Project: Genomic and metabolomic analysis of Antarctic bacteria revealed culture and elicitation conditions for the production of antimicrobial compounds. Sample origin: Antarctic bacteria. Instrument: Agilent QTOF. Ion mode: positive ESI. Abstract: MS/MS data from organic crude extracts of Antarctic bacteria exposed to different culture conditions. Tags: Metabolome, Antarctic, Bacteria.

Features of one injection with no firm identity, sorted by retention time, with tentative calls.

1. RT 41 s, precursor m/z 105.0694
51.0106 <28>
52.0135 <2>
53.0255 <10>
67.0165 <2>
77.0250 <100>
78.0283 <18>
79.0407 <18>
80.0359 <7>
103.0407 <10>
Tentative composition C8H9+. This scan alone may not settle the call. Some main peaks are unassigned, so the spectrum may be mixed.

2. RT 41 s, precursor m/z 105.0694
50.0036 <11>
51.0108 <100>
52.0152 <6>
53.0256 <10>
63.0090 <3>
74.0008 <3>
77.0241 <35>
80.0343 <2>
Tentative composition C8H9+. Some main peaks are unassigned, so the spectrum may be mixed.

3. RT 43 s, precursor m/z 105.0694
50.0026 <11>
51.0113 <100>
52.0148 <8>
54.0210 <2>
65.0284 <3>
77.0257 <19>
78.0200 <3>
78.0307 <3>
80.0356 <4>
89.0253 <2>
Tentative composition C8H9+. Some main peaks are unassigned, so the spectrum may be mixed.

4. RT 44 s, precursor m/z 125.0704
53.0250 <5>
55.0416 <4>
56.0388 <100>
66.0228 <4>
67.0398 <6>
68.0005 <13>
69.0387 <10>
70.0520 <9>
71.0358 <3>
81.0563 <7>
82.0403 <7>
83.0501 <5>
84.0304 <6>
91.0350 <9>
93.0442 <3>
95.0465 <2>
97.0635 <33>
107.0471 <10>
Composition C6H9N2O+; not identified further. This scan alone may not settle the call.

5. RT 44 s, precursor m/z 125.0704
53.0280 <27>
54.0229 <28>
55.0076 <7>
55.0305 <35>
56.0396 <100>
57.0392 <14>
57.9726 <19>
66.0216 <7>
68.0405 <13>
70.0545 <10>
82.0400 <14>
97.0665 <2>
Composition C6H9N2O+; not identified further. This scan alone may not settle the call. Some main peaks are unassigned, so the spectrum may be mixed.

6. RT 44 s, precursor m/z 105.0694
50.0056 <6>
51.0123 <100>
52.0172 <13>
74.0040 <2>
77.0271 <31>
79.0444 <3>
Tentative composition C8H9+. Some main peaks are unassigned, so the spectrum may be mixed.

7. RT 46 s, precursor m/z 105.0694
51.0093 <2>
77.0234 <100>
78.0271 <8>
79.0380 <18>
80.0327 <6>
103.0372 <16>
Tentative composition C8H9+. This scan alone may not settle the call.

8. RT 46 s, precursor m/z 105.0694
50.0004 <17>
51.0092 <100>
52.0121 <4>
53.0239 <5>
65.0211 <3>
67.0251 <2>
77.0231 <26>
Tentative composition C8H9+. Some main peaks are unassigned, so the spectrum may be mixed.
